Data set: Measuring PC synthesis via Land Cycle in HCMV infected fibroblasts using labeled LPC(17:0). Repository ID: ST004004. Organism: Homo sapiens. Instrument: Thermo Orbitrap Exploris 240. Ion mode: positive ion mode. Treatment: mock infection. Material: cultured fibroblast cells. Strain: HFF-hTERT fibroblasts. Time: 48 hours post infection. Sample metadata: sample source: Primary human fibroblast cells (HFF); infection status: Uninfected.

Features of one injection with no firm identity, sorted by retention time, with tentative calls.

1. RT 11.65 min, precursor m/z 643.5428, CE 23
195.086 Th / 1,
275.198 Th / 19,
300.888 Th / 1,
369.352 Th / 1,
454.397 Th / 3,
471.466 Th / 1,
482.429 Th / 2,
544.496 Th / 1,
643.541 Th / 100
Probably CE 16:2, C43H72O2, as [M+Na]+. The spectrum may be mixed.
Annotated peaks: 275.198 = C16H28NaO2+ | 369.352 = C27H45+ | 643.541 = C43H72NaO2+ (precursor)

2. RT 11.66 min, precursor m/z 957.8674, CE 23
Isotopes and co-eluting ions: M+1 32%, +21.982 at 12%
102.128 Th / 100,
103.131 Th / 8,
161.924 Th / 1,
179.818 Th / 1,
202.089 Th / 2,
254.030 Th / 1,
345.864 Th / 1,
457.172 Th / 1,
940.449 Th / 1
Composition C61H114NO6+; not identified further. Class: Glycerolipids. What was isolated is the M+1 isotope of that ion.

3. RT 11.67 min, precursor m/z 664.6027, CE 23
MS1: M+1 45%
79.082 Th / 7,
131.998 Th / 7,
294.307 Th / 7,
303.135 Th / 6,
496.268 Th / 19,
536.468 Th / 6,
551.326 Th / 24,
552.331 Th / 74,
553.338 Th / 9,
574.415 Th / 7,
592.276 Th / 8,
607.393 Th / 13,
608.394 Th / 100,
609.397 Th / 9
Best ion formula, uncertain: C45H78NO2+. This ion alone may not settle the call. Much of the strong signal is not assigned to this ion.

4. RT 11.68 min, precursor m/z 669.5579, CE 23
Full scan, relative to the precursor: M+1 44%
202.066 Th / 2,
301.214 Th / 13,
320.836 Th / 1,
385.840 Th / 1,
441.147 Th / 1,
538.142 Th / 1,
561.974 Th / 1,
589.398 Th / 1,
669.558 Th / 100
Tentatively the lipid CE 18:3 (C45H74O2, [M+Na]+). This scan alone may not settle the call.
Annotated peaks: 301.214 = C18H30NaO2+ | 669.558 = C45H74NaO2+ (precursor)

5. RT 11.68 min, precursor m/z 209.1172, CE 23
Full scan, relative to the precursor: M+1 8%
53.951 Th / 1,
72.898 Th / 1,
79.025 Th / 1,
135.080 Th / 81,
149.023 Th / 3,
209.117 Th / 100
C12H17O3+; most likely C12H16O3 as [M+H]+. No structure assigned.
Annotated peaks: 135.080 = C9H11O+ (C3H6O2 lost) | 209.117 = C12H17O3+ (precursor)

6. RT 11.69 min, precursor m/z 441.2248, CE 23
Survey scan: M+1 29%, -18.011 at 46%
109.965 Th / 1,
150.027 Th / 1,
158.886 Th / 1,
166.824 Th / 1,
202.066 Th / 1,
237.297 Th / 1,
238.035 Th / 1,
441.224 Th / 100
Best ion formula, uncertain: C24H34NaO6+. This ion alone may not settle the call.

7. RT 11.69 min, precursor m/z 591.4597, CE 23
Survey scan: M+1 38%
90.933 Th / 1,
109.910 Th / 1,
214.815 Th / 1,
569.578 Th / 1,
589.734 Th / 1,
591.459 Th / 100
Best ion formula, uncertain: C34H64NaO6+. This scan alone may not settle the call.

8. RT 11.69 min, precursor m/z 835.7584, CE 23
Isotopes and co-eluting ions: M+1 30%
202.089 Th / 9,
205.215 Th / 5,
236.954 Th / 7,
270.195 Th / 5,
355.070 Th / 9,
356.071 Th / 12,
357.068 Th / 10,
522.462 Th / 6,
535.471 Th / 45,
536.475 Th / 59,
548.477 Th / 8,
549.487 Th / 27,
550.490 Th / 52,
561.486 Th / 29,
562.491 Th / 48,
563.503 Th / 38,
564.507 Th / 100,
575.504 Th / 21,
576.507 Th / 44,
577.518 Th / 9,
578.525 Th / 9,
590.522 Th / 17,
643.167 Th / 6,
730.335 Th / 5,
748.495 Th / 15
Composition C52H100NO6+; not identified further. What was isolated is the M+1 isotope of that ion.

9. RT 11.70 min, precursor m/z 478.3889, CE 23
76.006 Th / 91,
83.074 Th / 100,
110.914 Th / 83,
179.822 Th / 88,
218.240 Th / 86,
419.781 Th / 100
Best ion formula, uncertain: C29H52NO4+. Much of the strong signal is not assigned to this ion. The spectrum may be mixed.

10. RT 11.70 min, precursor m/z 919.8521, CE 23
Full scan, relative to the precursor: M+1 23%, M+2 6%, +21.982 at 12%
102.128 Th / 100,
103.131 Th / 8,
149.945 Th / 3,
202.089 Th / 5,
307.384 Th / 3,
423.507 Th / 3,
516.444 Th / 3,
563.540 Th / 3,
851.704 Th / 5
Composition C58H112NO6+; not identified further. What was isolated is the M+1 isotope of that ion.

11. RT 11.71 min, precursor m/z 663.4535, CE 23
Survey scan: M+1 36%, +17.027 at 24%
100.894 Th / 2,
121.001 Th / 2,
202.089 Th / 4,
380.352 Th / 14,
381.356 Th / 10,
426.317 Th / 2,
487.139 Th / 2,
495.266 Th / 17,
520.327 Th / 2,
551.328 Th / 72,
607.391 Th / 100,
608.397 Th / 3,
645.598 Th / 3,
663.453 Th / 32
Likely Tris(2,4-di-tert-butylphenyl)phosphate, CC(C)(C)c1ccc(OP(=O)(Oc2ccc(C(C)(C)C)cc2C(C)(C)C)Oc2ccc(C(C)(C)C)cc2C(C)(C)C)c(C(C)(C)C)c1 (C42H63O4P, [M+H]+). Class: Organic phosphoric acids and derivatives.
Ranked candidates for C42H63O4P [M+H]+: Tris(2,4-di-tert-butylphenyl)phosphate, CC(C)(C)c1ccc(OP(=O)(Oc2ccc(C(C)(C)C)cc2C(C)(C)C)Oc2ccc(C(C)(C)C)cc2C(C)(C)C)c(C(C)(C)C)c1: 78% | none of these: 22%
Annotated peaks: 495.266 = C30H40O4P+ | 551.328 = C34H48O4P+ | 607.391 = C38H56O4P+ (C4H8 lost) | 663.453 = C42H64O4P+ (precursor)

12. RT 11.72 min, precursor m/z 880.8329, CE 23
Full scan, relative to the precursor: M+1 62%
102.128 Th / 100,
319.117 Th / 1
Best ion formula, uncertain: C55H110NO6+. This scan alone may not settle the call.

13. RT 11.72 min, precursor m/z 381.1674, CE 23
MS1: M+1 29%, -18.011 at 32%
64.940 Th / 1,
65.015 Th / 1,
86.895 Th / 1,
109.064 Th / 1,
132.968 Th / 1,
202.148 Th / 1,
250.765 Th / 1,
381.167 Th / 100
Best ion formula, uncertain: C21H26NaO5+. This ion alone may not settle the call.

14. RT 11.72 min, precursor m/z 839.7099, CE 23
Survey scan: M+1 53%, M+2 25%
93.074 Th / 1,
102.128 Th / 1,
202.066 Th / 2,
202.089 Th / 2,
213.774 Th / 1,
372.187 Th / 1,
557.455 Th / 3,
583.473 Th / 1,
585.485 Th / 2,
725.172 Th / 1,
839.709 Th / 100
C52H96NaO6+; most likely C52H96O6 as [M+Na]+. No structure assigned.

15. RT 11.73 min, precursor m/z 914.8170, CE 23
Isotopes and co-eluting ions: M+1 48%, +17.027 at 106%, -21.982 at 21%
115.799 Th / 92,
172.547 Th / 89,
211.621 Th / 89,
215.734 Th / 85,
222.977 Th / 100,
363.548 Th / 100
Best ion formula, uncertain: C58H108NO6+. This scan alone may not settle the call. Much of the strong signal is not assigned to this ion.

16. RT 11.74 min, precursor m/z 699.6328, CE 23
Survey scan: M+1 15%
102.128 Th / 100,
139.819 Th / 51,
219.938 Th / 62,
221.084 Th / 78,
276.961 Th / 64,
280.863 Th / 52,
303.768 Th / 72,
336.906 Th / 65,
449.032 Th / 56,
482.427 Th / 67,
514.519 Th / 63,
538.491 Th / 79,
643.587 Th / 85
Composition C42H84NO6+; not identified further. What was isolated is the M+1 isotope of that ion.
